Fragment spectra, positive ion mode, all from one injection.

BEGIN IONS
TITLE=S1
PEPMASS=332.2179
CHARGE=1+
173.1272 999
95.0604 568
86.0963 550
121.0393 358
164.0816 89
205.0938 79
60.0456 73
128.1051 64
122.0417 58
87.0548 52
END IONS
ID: Best ion formula, uncertain: C15H30N3O5+. Confidence 0.57.
Possible structures for C15H29N3O5 [M+H]+ (probability): Ser-Leu-Leu, CC(C)CC(NC(=O)C(CC(C)C)NC(=O)C(N)CO)C(=O)O (18%); Ser-Ile-Ile, CCC(C)C(NC(=O)C(NC(=O)C(N)CO)C(C)CC)C(=O)O (10%); Ser-Leu-Ile, CCC(C)C(NC(=O)C(CC(C)C)NC(=O)C(N)CO)C(=O)O (5%); Ser-Ile-Leu, CCC(C)C(NC(=O)C(N)CO)C(=O)NC(CC(C)C)C(=O)O (4%); Leu-Ser-Ile, CCC(C)C(NC(=O)C(CO)NC(=O)C(N)CC(C)C)C(=O)O (4%); something else (59%)
Peaks: 173.1272 C8H17N2O2+; 164.0816 C8H10N3O+; 121.0393 C6H5N2O+; 95.0604 C5H7N2+; 87.0548 C3H7N2O+; 86.0963 C5H12N+

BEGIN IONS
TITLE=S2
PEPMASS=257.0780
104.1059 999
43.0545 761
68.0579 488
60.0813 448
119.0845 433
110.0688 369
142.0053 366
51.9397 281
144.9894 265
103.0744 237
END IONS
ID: Low-mass fragments fit 104.1059 C5H14NO+, 60.0813 C3H10N+, 43.0545 C3H7+. Possible markers: 104.1059 (choline).

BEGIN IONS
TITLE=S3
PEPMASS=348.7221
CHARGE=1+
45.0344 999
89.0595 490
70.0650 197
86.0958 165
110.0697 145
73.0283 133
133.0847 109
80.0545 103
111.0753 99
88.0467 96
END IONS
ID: Low-mass fragments fit 89.0595 C4H9O2+, 86.0958 C5H12N+, 73.0283 C3H5O2+, 70.0650 C4H8N+, 45.0344 C2H5O+. Possible markers: 89.0595 (polyethylene glycol unit), 86.0958 (leucine or isoleucine immonium), 70.0650 (proline immonium).

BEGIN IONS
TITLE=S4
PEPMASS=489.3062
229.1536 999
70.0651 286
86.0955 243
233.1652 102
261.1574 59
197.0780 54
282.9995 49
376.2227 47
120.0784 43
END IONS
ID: Likely formula C26H40N4O5 ([M+H]+, ion C26H41N4O5+). Confidence 0.83.
Peaks: 376.2227 C20H30N3O4+; 261.1574 C15H21N2O2+; 233.1652 C14H21N2O+; 229.1536 C11H21N2O3+; 86.0955 C5H12N+; 70.0651 C4H8N+

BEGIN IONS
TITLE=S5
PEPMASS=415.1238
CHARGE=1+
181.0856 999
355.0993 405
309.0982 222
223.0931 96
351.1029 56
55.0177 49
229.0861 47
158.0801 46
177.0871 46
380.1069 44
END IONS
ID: Best ion formula, uncertain: C18H23O11+. Confidence 0.86.
Peaks: 355.0993 C16H19O9+; 309.0982 C15H17O7+; 229.0861 C14H13O3+; 181.0856 C10H13O3+; 55.0177 C3H3O+

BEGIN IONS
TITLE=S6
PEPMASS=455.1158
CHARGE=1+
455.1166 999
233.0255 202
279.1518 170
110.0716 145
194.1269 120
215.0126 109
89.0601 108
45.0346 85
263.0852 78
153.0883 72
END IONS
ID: Low-mass fragments fit 89.0601 C4H9O2+, 45.0346 C2H5O+. Possible markers: 89.0601 (polyethylene glycol unit).

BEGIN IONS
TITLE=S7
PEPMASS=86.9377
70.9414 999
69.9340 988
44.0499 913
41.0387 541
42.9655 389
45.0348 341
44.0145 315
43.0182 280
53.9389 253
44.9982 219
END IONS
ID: No confident match or formula.

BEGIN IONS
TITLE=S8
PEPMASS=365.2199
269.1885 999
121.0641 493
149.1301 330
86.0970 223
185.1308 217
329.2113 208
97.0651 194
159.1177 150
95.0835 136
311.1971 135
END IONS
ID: Low-mass fragments fit 159.1177 C12H15+, 86.0970 C5H12N+. Possible markers: 86.0970 (leucine or isoleucine immonium).

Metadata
Organism or sample type: Homo sapiens
Acquired on: 6545 Q-TOF LC/MS
Study: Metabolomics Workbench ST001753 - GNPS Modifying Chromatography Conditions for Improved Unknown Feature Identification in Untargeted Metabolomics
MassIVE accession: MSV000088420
